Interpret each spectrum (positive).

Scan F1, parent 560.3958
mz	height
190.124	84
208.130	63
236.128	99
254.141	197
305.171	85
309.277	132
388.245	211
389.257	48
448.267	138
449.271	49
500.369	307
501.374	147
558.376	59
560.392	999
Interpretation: Likely formula C31H55NO6 ([M+Na]+, ion C31H55NNaO6+). Estimated probability 0.81. RT 12.7 min.
Peak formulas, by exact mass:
- 560.392 C31H55NNaO6+ precursor
- 500.369 C29H51NNaO4+ (loss of C2H4O2)
- 448.267 C23H39NNaO6+ (loss of C8H16)
- 388.245 C21H35NNaO4+ (loss of C10H20O2)
- 305.171 C16H26NaO4+
- 254.141 C13H20NO4+
- 208.130 C10H19NNaO2+
- 190.124 C12H16NO+

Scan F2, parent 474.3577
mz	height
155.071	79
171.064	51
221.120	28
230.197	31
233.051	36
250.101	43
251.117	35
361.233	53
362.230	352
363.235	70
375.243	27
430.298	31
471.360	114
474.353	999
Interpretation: Best ion formula, uncertain: C29H48NO4+. Estimated probability 0.53. RT 12.8 min.
Peak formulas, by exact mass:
- 474.353 C29H48NO4+ precursor
- 430.298 C26H40NO4+ (loss of C3H8)
- 362.230 C21H32NO4+ (loss of C8H16)
- 171.064 C8H11O4+
- 155.071 C8H11O3+

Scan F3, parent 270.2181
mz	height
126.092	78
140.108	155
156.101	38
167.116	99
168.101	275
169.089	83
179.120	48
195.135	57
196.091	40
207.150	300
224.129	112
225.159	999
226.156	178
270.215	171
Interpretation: Likely formula C14H27N3O2 ([M+H]+, ion C14H28N3O2+). Estimated probability 0.86. RT 12.8 min.
Peak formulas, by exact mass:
- 270.215 C14H28N3O2+ precursor
- 226.156 C11H20N3O2+ (loss of C3H8)
- 225.159 C12H21N2O2+ (loss of C2H7N)
- 207.150 C12H19N2O+ (loss of C2H9NO)
- 168.101 C9H14NO2+ (loss of C5H14N2)
- 140.108 C8H14NO+ (loss of C6H14N2O)
- 126.092 C7H12NO+ (loss of C7H16N2O)

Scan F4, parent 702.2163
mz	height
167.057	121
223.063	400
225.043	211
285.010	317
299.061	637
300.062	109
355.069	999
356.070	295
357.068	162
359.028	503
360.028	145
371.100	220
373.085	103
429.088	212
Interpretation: Reads as siloxane background ion. Estimated probability 0.95. RT 12.9 min.

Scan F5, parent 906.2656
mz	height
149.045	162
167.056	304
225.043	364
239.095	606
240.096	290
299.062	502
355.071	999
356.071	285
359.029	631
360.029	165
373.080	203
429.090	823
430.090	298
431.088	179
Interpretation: Reads as siloxane background ion. Estimated probability 0.95. RT 13.0 min.

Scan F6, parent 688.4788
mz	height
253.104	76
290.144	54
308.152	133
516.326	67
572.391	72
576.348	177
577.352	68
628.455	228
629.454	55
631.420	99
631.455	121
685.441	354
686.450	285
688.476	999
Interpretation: Mass differences fit C2H4O2 to 628.455. No formula scored well. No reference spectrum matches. RT 13.1 min.

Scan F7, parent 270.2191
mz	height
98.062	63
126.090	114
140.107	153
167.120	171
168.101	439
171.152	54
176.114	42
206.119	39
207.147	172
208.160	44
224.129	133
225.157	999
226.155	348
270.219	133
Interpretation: Likely formula C14H27N3O2 ([M+H]+, ion C14H28N3O2+). Estimated probability 0.87. RT 13.7 min.
Peak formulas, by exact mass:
- 270.219 C14H28N3O2+ precursor
- 226.155 C11H20N3O2+ (loss of C3H8)
- 225.157 C12H21N2O2+ (loss of C2H7N)
- 207.147 C12H19N2O+ (loss of C2H9NO)
- 168.101 C9H14NO2+ (loss of C5H14N2)
- 167.120 C9H15N2O+ (loss of C5H13NO)
- 140.107 C8H14NO+ (loss of C6H14N2O)
- 126.090 C7H12NO+ (loss of C7H16N2O)
- 98.062 C5H8NO+ (loss of C9H20N2O)

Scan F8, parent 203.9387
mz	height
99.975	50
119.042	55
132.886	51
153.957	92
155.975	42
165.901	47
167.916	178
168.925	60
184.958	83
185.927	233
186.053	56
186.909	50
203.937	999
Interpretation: Reads as inorganic or metal-containing ion. This scan alone may not settle the call. Estimated probability 0.77. RT 16.0 min.

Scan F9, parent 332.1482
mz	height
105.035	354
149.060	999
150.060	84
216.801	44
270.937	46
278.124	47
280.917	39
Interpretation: Likely Diethylene glycol dibenzoate, O=C(OCCOCCOC(=O)c1ccccc1)c1ccccc1 or a close isomer (C18H18O5, [M+NH4]+). Likely class: Benzene and substituted derivatives. Estimated probability 0.88. RT 16.8 min.
Chance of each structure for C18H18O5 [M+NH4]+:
- Diethylene glycol dibenzoate, O=C(OCCOCCOC(=O)c1ccccc1)c1ccccc1 0.48
- none of these 0.52
Peak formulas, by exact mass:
- 149.060 C9H9O2+ (loss of C9H13NO3)
- 105.035 C7H5O+

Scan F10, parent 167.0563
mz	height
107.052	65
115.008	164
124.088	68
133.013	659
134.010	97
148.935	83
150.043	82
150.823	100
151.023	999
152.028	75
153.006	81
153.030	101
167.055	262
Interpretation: Likely formula C5H10O6 ([M+H]+, ion C5H11O6+). This scan alone may not settle the call. Estimated probability 0.73. RT 18.0 min.
Peak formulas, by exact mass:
- 167.055 C5H11O6+ precursor
- 151.023 C4H7O6+ (loss of CH4)
- 133.013 C4H5O5+ (loss of CH6O)

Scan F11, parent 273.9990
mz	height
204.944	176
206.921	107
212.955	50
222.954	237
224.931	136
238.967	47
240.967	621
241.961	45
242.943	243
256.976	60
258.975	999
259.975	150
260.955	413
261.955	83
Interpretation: Reads as inorganic or metal-containing ion. Estimated probability 0.80. RT 18.0 min.

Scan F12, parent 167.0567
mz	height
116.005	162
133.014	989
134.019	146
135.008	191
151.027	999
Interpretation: Best ion formula, uncertain: C5H11O6+. This scan alone may not settle the call. Some main peaks are unassigned, so the spectrum may be mixed. RT 18.3 min.

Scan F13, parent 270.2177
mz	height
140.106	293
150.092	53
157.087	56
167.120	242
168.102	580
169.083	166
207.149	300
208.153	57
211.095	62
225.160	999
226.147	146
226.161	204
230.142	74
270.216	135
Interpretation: Best ion formula, uncertain: C14H28N3O2+. Estimated probability 0.86. RT 19.9 min.
Peak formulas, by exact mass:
- 270.216 C14H28N3O2+ precursor
- 225.160 C12H21N2O2+ (loss of C2H7N)
- 207.149 C12H19N2O+ (loss of C2H9NO)
- 168.102 C9H14NO2+ (loss of C5H14N2)
- 140.106 C8H14NO+ (loss of C6H14N2O)

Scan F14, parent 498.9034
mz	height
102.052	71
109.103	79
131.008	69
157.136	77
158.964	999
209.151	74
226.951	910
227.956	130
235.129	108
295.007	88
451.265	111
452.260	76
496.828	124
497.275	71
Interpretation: Reads as inorganic or metal-containing ion. This scan alone may not settle the call. Estimated probability 0.74. RT 20.2 min.

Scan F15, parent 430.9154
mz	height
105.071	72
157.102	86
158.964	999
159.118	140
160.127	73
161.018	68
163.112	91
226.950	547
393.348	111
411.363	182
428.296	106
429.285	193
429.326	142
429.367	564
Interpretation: Reads as inorganic or metal-containing ion. This scan alone may not settle the call. Estimated probability 0.62. RT 20.2 min.

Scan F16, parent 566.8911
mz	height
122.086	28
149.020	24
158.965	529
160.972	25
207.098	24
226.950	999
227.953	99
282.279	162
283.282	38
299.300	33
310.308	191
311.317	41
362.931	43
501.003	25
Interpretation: Likely salt cluster ion: C8O8F12Na5+. Estimated probability 0.86. RT 20.2 min.

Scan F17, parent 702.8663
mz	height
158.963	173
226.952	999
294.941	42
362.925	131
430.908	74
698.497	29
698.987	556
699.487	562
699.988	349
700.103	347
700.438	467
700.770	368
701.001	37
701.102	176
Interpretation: Likely salt cluster ion: C7H14O21P2Na9+. This scan alone may not settle the call. Estimated probability 0.63. RT 20.2 min.

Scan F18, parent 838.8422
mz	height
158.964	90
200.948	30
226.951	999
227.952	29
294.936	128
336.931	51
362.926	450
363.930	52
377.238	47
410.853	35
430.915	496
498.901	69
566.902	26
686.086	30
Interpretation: Likely salt cluster ion: C12H8O20F6Na11+. Estimated probability 0.89. RT 20.3 min.

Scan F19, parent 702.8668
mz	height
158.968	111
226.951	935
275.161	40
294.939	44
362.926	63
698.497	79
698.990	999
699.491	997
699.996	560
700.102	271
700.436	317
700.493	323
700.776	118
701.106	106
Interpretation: Likely salt cluster ion: C7H14O21P2Na9+. This scan alone may not settle the call. Estimated probability 0.59. RT 20.3 min.

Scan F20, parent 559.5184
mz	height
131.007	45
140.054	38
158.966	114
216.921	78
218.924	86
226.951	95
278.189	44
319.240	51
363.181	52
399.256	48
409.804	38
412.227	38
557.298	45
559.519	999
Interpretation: Best ion formula, uncertain: C34H68N2NaO2+. This ion alone may not settle the call. RT 20.4 min.

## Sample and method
Source given for the study: Colostethus panamansis
Mass spectrometer: maXis
Sample metadata: medium: R2A broth; extract: ethyl acetate; setting: dorsal skin
Data set: 3D molecular cartography of the Panamanian rocket frog Colostethus panamansis (Dendrobatidae)
